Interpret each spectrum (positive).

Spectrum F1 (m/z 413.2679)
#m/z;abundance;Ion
51.0448;0.034;
60.9515;0.039;
65.9263;0.045;
76.9090;0.051;
99.9462;0.041;
132.1717;0.052;
189.0161;0.104;C8H6NaO4+
301.1421;0.167;C16H22NaO4+
413.2669;1.000;precursor
Result: Tentatively Dioctyl Phthalate, CCCCCCCCOC(=O)c1ccccc1C(=O)OCCCCCCCC or a related isomer (C24H38O4, [M+Na]+). A better scan would help confirm this. Elutes at 10.7 min.
Chance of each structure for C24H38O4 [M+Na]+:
  52% Dioctyl Phthalate, CCCCCCCCOC(=O)c1ccccc1C(=O)OCCCCCCCC
  7% Diisooctyl phthalate, CC(C)CCCCCOC(=O)c1ccccc1C(=O)OCCCCCC(C)C
  41% other

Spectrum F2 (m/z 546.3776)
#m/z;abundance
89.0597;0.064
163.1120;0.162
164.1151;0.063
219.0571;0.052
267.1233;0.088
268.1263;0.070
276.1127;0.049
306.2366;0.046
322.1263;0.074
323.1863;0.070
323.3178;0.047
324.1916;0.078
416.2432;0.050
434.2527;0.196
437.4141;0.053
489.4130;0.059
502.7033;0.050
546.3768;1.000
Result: Small ions: 163.1120 C11H15O+, 89.0597 C4H9O2+. Often a marker: 89.0597 (polyethylene glycol unit); isomers are possible. Elutes at 10.4 min.

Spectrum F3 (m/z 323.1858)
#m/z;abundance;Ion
57.0704;0.044;C4H9+
71.0495;0.084;C4H7O+
83.0493;0.124;C5H7O+
101.0593;0.050;C5H9O2+
107.0492;0.078;C7H7O+
149.0597;0.101;C9H9O2+
161.0812;0.135;C7H13O4+
163.1119;1.000;C11H15O+
267.1228;0.131;C14H19O5+ (C4H8 lost)
323.1851;0.862;precursor
Result: Tentative composition C18H27O5+. Elutes at 7.5 min.
Chance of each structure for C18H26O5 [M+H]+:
  14% CC(C)(C)c1cc(CCC(=O)OCC2(CO)COC2)ccc1O (in silico)
  86% other

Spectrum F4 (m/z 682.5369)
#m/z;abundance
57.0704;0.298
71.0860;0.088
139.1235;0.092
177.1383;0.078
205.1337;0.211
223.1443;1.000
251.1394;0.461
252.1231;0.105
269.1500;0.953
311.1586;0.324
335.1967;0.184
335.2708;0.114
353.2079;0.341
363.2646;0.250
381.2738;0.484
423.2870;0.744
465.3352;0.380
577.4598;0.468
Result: Small ions: 139.1235 C8H15N2+, 71.0860 C5H11+, 57.0704 C4H9+. Elutes at 10.8 min.

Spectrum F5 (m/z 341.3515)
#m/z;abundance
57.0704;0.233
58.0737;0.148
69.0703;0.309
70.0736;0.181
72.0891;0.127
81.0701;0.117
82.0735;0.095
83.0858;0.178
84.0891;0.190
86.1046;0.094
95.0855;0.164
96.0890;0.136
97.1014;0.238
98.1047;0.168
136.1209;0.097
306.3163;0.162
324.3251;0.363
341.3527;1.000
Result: Neutral losses: NH3 to 324.3251. Small ions: 97.1014 C7H13+, 95.0855 C7H11+, 83.0858 C6H11+, 81.0701 C6H9+, 69.0703 C5H9+, 57.0704 C4H9+. Elutes at 10.7 min.

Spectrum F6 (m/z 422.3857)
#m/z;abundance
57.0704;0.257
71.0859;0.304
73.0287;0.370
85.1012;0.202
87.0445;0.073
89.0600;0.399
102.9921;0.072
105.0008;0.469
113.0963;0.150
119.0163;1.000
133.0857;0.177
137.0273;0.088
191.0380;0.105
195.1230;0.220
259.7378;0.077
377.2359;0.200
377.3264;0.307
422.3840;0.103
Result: Small ions: 113.0963 C7H13O+, 89.0600 C4H9O2+, 87.0445 C4H7O2+, 85.1012 C6H13+, 73.0287 C3H5O2+, 71.0859 C5H11+, 57.0704 C4H9+. Often a marker: 89.0600 (polyethylene glycol unit); isomers are possible. Elutes at 9.6 min.

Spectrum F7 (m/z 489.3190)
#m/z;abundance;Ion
67.9894;0.035;C3O2+•
84.0379;0.032;
105.0701;0.104;C8H9+
265.0694;0.096;C11H14NaO6+
333.3270;0.038;
377.1941;0.294;C19H30NaO6+
489.3195;1.000;precursor
Result: Tentative composition C27H46NaO6+. Elutes at 10.5 min.

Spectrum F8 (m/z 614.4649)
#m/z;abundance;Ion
50.9820;0.044;
99.0441;0.075;C5H7O2+
163.0756;0.292;C10H11O2+
181.0496;0.547;C9H9O4+
181.0857;0.109;C10H13O3+
191.0707;0.122;C11H11O3+
200.1283;0.067;C10H18NO3+
207.0656;0.175;C11H11O4+
209.0808;0.339;C11H13O4+
235.0605;0.171;C12H11O5+
253.0707;1.000;C12H13O6+
285.1332;0.064;C14H21O6+
309.1330;0.264;C16H21O6+
327.1446;0.059;C16H23O7+
439.2867;0.066;
Result: Tentative composition C34H64NO8+. Elutes at 10.6 min.
Chance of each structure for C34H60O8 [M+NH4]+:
  7% CCCCC(CC)COC(=O)C1CC(C(=O)OCC(CC)CCCC)C(C(=O)OCC(CC)CCCC)CC1C(=O)O
  4% 4,5-bis(dodecoxycarbonyl)cyclohexane-1,2-dicarboxylic acid, CCCCCCCCCCCCOC(=O)C1CC(C(=O)O)C(C(=O)O)CC1C(=O)OCCCCCCCCCCCC
  3% CC(C)CCCOC(=O)C1CC(C(=O)OCCCC(C)C)C(C(=O)OCCCC(C)C)CC1C(=O)OCCCC(C)C
  3% CC(C)CCCCCCCCCOC(=O)C1CC(C(=O)O)C(C(=O)O)CC1C(=O)OCCCCCCCCCC(C)C
  83% other

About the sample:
Organism or sample type: Mus musculus
Acquired on: Q Exactive
Study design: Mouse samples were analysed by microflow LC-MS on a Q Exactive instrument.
Preparation in this study: Microflow LC on a Q Exactive.
Method: microflow LC, Q Exactive
Dataset: 07192021 samples QE data
